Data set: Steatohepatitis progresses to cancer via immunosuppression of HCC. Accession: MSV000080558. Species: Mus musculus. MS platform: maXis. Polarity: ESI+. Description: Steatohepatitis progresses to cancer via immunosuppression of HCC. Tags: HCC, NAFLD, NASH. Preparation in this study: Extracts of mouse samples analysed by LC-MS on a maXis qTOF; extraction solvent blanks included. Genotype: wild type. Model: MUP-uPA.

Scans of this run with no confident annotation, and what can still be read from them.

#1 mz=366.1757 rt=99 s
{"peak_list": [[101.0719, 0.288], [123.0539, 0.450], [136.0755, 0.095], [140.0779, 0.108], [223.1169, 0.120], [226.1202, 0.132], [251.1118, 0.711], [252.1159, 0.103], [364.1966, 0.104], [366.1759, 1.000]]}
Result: Tentative composition C16H24N5O5+.
Peak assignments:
- 101.0719 C4H9N2O+
- 123.0539 C6H7N2O+
- 136.0755 C8H10NO+
- 223.1169 C10H15N4O2+
- 251.1118 C11H15N4O3+
- 366.1759 C16H24N5O5+ (precursor)
Ranked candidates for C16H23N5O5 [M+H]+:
- 0.19 NC(=O)CCC(NC(=O)CCc1cnc[nH]1)C(=O)N1CCCC1C(=O)O (in silico)
- 0.81 none of these

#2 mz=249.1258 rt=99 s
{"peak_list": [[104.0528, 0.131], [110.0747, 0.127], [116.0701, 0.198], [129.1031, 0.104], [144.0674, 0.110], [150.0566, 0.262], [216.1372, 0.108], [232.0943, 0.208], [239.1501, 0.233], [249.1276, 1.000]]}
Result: Composition C10H21N2O3S+; not identified further. A better scan would help confirm this.

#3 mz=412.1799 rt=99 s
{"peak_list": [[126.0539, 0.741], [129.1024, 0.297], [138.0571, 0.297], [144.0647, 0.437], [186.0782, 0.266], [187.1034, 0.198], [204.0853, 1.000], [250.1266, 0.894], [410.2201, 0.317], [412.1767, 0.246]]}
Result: C16H30NO11+; most likely C16H29NO11 as [M+H]+. No structure assigned. Likely class: Organooxygen compounds.
Peak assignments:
- 126.0539 C6H8NO2+
- 144.0647 C6H10NO3+
- 204.0853 C8H14NO5+
- 250.1266 C10H20NO6+
- 412.1767 C16H30NO11+ (precursor)
Ranked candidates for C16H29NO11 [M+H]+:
- 0.19 CCOC1OC(CO)C(O)C(OC2OC(CO)C(O)C(O)C2NC(C)=O)C1O
- 0.08 COC1OC(CO)C(O)C(OC)C1OC1OC(CO)C(O)C(O)C1NC(C)=O
- 0.04 COCC1OC(O)C(NC(C)=O)C(OC2OC(CO)C(O)C(OC)C2O)C1O
- 0.03 COOC1OC(OC2C(O)C(CO)OC(OC)C2NC(C)=O)C(O)C(O)C1C
- 0.66 none of these

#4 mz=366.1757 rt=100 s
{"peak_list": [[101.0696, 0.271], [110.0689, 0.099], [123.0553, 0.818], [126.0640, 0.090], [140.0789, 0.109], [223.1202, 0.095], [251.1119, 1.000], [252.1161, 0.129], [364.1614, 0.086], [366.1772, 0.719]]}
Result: Tentative composition C16H24N5O5+.
Peak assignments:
- 101.0696 C4H9N2O+
- 110.0689 C5H8N3+
- 123.0553 C6H7N2O+
- 126.0640 C5H8N3O+
- 251.1119 C11H15N4O3+
- 366.1772 C16H24N5O5+ (precursor)
Ranked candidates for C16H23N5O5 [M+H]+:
- 0.19 NC(=O)CCC(NC(=O)CCc1cnc[nH]1)C(=O)N1CCCC1C(=O)O (in silico)
- 0.81 none of these

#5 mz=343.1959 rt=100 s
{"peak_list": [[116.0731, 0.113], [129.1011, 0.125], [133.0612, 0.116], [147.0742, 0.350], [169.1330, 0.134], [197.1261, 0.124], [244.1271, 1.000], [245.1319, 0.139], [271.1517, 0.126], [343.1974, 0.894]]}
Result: [M+H]+ of C15H26N4O5; a weak lead is Val-Pro-Gln, CC(C)C(N)C(=O)N1CCCC1C(=O)NC(CCC(N)=O)C(=O)O or something close to it.
Peak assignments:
- 129.1011 C6H13N2O+
- 133.0612 C4H9N2O3+
- 147.0742 C5H11N2O3+
- 169.1330 C9H17N2O+
- 197.1261 C10H17N2O2+
- 244.1271 C10H18N3O4+ (loss of C5H9NO)
- 343.1974 C15H27N4O5+ (precursor)
Ranked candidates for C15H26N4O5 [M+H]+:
- 0.61 Val-Pro-Gln, CC(C)C(N)C(=O)N1CCCC1C(=O)NC(CCC(N)=O)C(=O)O
- 0.39 none of these

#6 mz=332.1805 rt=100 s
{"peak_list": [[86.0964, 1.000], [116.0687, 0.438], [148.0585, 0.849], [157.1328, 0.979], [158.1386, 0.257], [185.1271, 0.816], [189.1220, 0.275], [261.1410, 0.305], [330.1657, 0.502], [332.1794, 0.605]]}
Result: Tentative composition C14H26N3O6+.
Peak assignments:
- 86.0964 C5H12N+
- 116.0687 C5H10NO2+
- 148.0585 C5H10NO4+
- 157.1328 C8H17N2O+
- 185.1271 C9H17N2O2+
- 189.1220 C8H17N2O3+
- 261.1410 C11H21N2O5+ (loss of C3H5NO)
- 332.1794 C14H26N3O6+ (precursor)
Ranked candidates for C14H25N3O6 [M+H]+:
- 0.08 Ile-Ala-Glu, CCC(C)C(N)C(=O)NC(C)C(=O)NC(CCC(=O)O)C(=O)O
- 0.08 Ala-Ile-Glu, CCC(C)C(NC(=O)C(C)N)C(=O)NC(CCC(=O)O)C(=O)O
- 0.84 none of these

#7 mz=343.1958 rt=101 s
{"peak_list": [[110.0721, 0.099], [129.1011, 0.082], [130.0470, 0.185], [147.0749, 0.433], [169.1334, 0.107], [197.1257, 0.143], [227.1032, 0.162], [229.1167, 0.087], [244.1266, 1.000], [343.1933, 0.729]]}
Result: [M+H]+ of C15H26N4O5; a weak lead is Val-Pro-Gln, CC(C)C(N)C(=O)N1CCCC1C(=O)NC(CCC(N)=O)C(=O)O or something close to it. A better scan would help confirm this.
Peak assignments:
- 129.1011 C6H13N2O+
- 147.0749 C5H11N2O3+
- 169.1334 C9H17N2O+
- 197.1257 C10H17N2O2+
- 227.1032 C10H15N2O4+
- 229.1167 C10H17N2O4+
- 244.1266 C10H18N3O4+ (loss of C5H9NO)
- 343.1933 C15H27N4O5+ (precursor)
Ranked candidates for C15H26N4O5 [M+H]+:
- 0.59 Val-Pro-Gln, CC(C)C(N)C(=O)N1CCCC1C(=O)NC(CCC(N)=O)C(=O)O
- 0.41 none of these

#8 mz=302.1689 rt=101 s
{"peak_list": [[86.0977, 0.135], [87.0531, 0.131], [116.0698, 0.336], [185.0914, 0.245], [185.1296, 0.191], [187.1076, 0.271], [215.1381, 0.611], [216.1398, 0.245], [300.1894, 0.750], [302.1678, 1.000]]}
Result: C13H24N3O5+; most likely C13H23N3O5 as [M+H]+. No structure assigned. A better scan would help confirm this.
Peak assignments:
- 86.0977 C5H12N+
- 87.0531 C3H7N2O+
- 116.0698 C5H10NO2+
- 185.0914 C8H13N2O3+
- 187.1076 C8H15N2O3+
- 215.1381 C10H19N2O3+ (loss of C3H5NO2)
- 302.1678 C13H24N3O5+ (precursor)
Ranked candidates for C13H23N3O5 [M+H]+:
- 0.28 Val-Ser-Pro, CC(C)C(N)C(=O)NC(CO)C(=O)N1CCCC1C(=O)O
- 0.17 Val-Pro-Ser, CC(C)C(N)C(=O)N1CCCC1C(=O)NC(CO)C(=O)O
- 0.55 none of these

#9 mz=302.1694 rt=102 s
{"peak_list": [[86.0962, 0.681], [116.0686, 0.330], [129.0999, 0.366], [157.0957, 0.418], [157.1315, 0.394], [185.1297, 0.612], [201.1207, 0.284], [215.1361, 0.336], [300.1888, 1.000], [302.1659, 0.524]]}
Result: C13H24N3O5+; most likely C13H23N3O5 as [M+H]+. No structure assigned.
Peak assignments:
- 86.0962 C5H12N+
- 116.0686 C5H10NO2+
- 129.0999 C6H13N2O+
- 157.0957 C7H13N2O2+
- 157.1315 C8H17N2O+
- 201.1207 C9H17N2O3+
- 215.1361 C10H19N2O3+ (loss of C3H5NO2)
- 302.1659 C13H24N3O5+ (precursor)

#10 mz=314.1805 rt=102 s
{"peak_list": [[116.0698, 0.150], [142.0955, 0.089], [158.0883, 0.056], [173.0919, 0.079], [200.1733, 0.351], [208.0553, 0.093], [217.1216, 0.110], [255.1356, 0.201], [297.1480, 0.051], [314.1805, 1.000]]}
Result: Small ions: 116.0698 C5H10NO2+.

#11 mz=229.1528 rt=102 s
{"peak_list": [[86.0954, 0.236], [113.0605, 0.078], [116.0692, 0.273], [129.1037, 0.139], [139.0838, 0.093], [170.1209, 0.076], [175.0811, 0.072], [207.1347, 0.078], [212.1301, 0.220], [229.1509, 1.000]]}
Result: Composition C11H21N2O3+; not identified further. A better scan would help confirm this.

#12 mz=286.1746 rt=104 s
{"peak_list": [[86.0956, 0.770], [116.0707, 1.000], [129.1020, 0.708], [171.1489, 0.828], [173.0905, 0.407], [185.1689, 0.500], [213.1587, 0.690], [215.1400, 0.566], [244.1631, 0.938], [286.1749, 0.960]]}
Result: C13H24N3O4+; most likely C13H23N3O4 as [M+H]+. No structure assigned. A better scan would help confirm this.
Peak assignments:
- 86.0956 C5H12N+
- 116.0707 C5H10NO2+
- 129.1020 C6H13N2O+
- 171.1489 C9H19N2O+
- 173.0905 C7H13N2O3+
- 213.1587 C11H21N2O2+ (loss of C2H3NO2)
- 244.1631 C11H22N3O3+ (loss of C2H2O)
- 286.1749 C13H24N3O4+ (precursor)

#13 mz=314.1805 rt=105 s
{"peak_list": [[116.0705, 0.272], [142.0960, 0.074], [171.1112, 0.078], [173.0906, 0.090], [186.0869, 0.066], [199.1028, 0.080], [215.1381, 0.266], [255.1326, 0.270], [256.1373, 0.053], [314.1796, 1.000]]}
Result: Tentative composition C13H24N5O4+. This spectrum alone may not be enough to confirm it.
Peak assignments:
- 116.0705 C5H10NO2+
- 142.0960 C6H12N3O+
- 171.1112 C8H15N2O2+
- 173.0906 C7H13N2O3+
- 186.0869 C7H12N3O3+
- 215.1381 C10H19N2O3+ (loss of C3H5N3O)
- 255.1326 C12H19N2O4+ (loss of CH5N3)
- 314.1796 C13H24N5O4+ (precursor)

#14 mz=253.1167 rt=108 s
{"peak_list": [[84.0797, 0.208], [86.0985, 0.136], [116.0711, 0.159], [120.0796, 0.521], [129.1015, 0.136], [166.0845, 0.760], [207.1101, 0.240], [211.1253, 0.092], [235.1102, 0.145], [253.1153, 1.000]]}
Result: [M+H]+ of C12H16N2O4; a weak lead is Ser-phe, NC(CO)C(=O)NC(Cc1ccccc1)C(=O)O or something close to it. Likely class: Carboxylic acids and derivatives.
Peak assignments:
- 84.0797 C5H10N+
- 116.0711 C5H10NO2+
- 120.0796 C8H10N+
- 129.1015 C6H13N2O+
- 166.0845 C9H12NO2+ (loss of C3H5NO2)
- 207.1101 C11H15N2O2+ (loss of CH2O2)
- 253.1153 C12H17N2O4+ (precursor)
Ranked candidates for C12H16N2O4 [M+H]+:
- 0.69 Ser-phe, NC(CO)C(=O)NC(Cc1ccccc1)C(=O)O
- 0.31 none of these

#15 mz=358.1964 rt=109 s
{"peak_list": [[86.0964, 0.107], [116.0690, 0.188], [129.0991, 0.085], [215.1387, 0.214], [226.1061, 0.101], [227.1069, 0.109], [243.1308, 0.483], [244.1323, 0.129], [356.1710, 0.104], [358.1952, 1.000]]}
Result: C16H28N3O6+; most likely C16H27N3O6 as [M+H]+. No structure assigned. A better scan would help confirm this.
Peak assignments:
- 86.0964 C5H12N+
- 116.0690 C5H10NO2+
- 215.1387 C10H19N2O3+
- 226.1061 C11H16NO4+
- 227.1069 C15H15O2+
- 243.1308 C11H19N2O4+
- 358.1952 C16H28N3O6+ (precursor)
Ranked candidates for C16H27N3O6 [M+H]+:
- 0.15 NCCCCCC(=O)NC(CCC(=O)O)C(=O)N1CCCC1C(=O)O (in silico)
- 0.85 none of these
